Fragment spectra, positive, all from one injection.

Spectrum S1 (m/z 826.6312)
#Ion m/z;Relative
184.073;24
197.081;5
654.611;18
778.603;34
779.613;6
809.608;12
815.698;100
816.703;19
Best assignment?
Tentative composition C47H89NO8P+. This scan alone may not settle the call. Much of the strong signal is not assigned to this ion. RT 8.3 min.

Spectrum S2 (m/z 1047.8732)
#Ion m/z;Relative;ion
184.073;13;C5H15NO4P+
700.525;1;C39H75NO7P+
719.488;1;
767.627;1;C46H88O6P+
767.671;1;
791.642;2;C47H88N2O5P+
1030.778;1;
1047.878;100;precursor
What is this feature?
Tentative composition C63H120N2O7P+. Confidence 0.64. RT 9.8 min.

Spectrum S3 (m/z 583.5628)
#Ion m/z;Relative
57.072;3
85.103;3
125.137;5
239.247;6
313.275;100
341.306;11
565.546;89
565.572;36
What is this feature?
Ion formula C37H75O4+; adduct and structure open. This scan alone may not settle the call. RT 8.8 min.

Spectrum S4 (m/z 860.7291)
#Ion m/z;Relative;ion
184.073;7;
197.081;7;C10H13O4+
313.277;7;
337.272;7;C21H37O3+
355.278;4;
515.405;6;
532.511;7;C35H66NO2+
545.452;10;
561.446;4;
569.455;5;
573.489;4;
575.503;100;C37H67O4+
587.402;3;
587.469;4;
589.477;4;
599.506;4;C39H67O4+
601.522;20;C39H69O4+
603.538;8;C39H71O4+
623.496;3;
675.621;3;
759.582;4;
777.543;4;
825.699;3;
843.621;4;
843.649;4;
843.712;7;C53H95O7+ (loss of NH3)
Best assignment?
Tentative composition C53H98NO7+. RT 9.3 min.

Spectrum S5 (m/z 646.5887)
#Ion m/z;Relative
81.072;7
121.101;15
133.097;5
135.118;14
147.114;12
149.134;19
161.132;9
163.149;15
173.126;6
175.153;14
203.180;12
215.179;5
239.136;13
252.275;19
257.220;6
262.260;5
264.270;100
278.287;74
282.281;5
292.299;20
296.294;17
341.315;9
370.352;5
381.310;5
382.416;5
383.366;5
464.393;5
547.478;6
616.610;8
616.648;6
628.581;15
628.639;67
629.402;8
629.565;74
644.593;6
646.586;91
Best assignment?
Losses from the precursor: NH3 to 629.565, H2O to 628.581. Fragments with one fitting formula: 163.149 C12H19+, 121.101 C9H13+. RT 9.0 min.

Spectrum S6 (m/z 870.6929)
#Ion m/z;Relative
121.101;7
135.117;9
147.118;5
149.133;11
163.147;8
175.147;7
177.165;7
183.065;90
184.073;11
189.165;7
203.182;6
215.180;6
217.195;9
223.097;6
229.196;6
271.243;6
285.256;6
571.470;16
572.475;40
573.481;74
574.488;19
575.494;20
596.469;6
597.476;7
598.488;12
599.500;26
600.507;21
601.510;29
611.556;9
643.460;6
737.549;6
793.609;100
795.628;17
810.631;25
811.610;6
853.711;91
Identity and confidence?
Fragments with one fitting formula: 149.133 C11H17+, 147.118 C11H15+, 135.117 C10H15+. RT 9.8 min.

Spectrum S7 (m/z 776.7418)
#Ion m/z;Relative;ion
264.269;26;C18H34N+
385.273;8;
392.292;3;
502.497;20;C34H64NO+
520.506;8;C34H66NO2+
758.737;100;C50H96NO3+ (loss of H2O)
776.751;25;precursor
Which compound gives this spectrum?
Tentatively CCCCCCCCCCCCCC=CC(O)C(COC(=O)CCCCCCCCCCCCCCC)NC(=O)CCCCCCCCCCCCCCC or a related isomer (C50H97NO4, [M+H]+). Class: Fatty Acyls. Confidence 0.69. RT 9.6 min.
Candidates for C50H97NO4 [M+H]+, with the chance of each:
0.69 CCCCCCCCCCCCCC=CC(O)C(COC(=O)CCCCCCCCCCCCCCC)NC(=O)CCCCCCCCCCCCCCC
0.04 CCCCCCCCCCCCCC=CC(O)C(CO)N(C(=O)CCCCCCCCCCCCCCC)C(=O)CCCCCCCCCCCCCCC
0.27 something else

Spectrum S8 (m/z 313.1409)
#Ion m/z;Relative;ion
91.055;94;C7H7+
149.024;100;C8H5O3+ (loss of C11H16O)
205.085;40;C12H13O3+ (loss of C7H8O)
222.116;7;
239.075;8;
313.144;63;precursor
What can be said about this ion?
Likely Benzyl butyl phthalate, CCCCOC(=O)c1ccccc1C(=O)OCc1ccccc1 or a close isomer (C19H20O4, [M+H]+). Confidence 0.81. RT 9.1 min.
Candidates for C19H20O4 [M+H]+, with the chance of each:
0.45 Benzyl butyl phthalate, CCCCOC(=O)c1ccccc1C(=O)OCc1ccccc1
0.55 something else

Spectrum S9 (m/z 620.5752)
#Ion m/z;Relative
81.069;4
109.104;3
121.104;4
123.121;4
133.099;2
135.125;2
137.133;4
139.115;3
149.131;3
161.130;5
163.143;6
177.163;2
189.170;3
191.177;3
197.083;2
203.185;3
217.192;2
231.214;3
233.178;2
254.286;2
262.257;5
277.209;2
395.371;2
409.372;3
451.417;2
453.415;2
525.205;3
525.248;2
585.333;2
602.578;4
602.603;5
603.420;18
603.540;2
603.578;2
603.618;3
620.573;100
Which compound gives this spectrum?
Fragments with one fitting formula: 163.143 C7H19N2O2+, 137.133 C10H17+. RT 8.9 min.

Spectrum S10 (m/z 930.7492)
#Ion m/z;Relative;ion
262.254;3;C18H32N+
264.267;1;C18H34N+
269.221;1;
293.232;1;C15H33O5+
299.263;3;C21H33N+•
311.246;1;
385.274;1;C25H37O3+
575.484;1;C40H63O2+
584.583;4;
585.486;12;C38H65O4+
602.584;7;C40H76NO2+
603.517;1;C42H67O2+
609.486;9;C40H65O4+
611.513;1;
623.486;1;
623.500;1;C41H67O4+
626.591;1;C42H76NO2+
627.538;1;
628.594;1;
628.628;1;C39H82NO4+
631.539;1;
637.510;1;
647.507;2;C43H67O4+
657.482;1;
657.538;1;
671.504;3;C45H67O4+
829.751;1;
833.532;1;
843.737;1;
865.586;1;
872.711;1;C57H94NO5+ (loss of C3H6O)
872.739;1;
895.945;1;
912.813;13;
913.737;6;
930.752;100;precursor
What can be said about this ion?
Ion formula C60H100NO6+; adduct and structure open. Confidence 0.93. RT 9.9 min.

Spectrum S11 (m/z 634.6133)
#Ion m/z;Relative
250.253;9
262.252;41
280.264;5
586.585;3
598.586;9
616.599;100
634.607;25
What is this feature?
Ion formula C41H80NO3+; adduct and structure open. This scan alone may not settle the call. RT 8.3 min.

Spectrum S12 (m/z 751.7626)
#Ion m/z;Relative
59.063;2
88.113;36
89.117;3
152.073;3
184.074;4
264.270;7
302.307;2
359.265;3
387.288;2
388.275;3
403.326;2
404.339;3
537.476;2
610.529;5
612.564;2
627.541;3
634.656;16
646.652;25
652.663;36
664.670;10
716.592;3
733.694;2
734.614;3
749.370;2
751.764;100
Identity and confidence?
Fragments with one fitting formula: 88.113 C5H14N+. Tentative formulas, best first: C48H99N2O3+ 0.12. RT 9.1 min.

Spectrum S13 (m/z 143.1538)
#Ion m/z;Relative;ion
59.063;16;
60.047;1;
84.081;8;C5H10N+ (loss of C3H9N)
101.107;12;C5H13N2+ (loss of C3H6)
102.091;2;
125.104;1;
143.154;100;precursor
Identity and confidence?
Likely formula C8H18N2 ([M+H]+, ion C8H19N2+). Class: Organonitrogen compounds. Confidence 0.87. RT 9.8 min.
Candidates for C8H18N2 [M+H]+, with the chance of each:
0.06 N,N'-di(propan-2-yl)ethene-1,2-diamine, CC(C)NC=CNC(C)C
0.06 N,N'-di(propan-2-yl)ethanimidamide, CC(=NC(C)C)NC(C)C
0.88 something else

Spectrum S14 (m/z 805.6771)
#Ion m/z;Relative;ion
143.154;2;C8H19N2+
184.073;25;C5H15NO4P+
185.077;2;
371.053;1;
413.268;2;
414.273;2;
415.273;2;
622.495;1;
746.469;1;
747.617;2;
803.134;1;
805.674;100;precursor
Which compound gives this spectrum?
Tentative composition C45H94N2O7P+. Confidence 0.72. RT 9.1 min.

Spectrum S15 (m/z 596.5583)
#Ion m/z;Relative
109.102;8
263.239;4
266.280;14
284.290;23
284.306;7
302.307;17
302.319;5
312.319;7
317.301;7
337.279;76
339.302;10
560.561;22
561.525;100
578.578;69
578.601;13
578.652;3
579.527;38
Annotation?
Tentative composition C37H74NO4+. This scan alone may not settle the call. RT 8.2 min.

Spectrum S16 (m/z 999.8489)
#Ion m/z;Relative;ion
184.072;12;C9H12O4+•
685.567;4;
941.797;100;C56H109O10+ (loss of C2H6N2)
What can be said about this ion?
Tentative composition C58H115N2O10+. Confidence 0.68. RT 9.2 min.

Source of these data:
Sample origin: Mus musculus
Enos background: +/+
Health: diabetic
Genotype: db/db
Material: kidney
Study: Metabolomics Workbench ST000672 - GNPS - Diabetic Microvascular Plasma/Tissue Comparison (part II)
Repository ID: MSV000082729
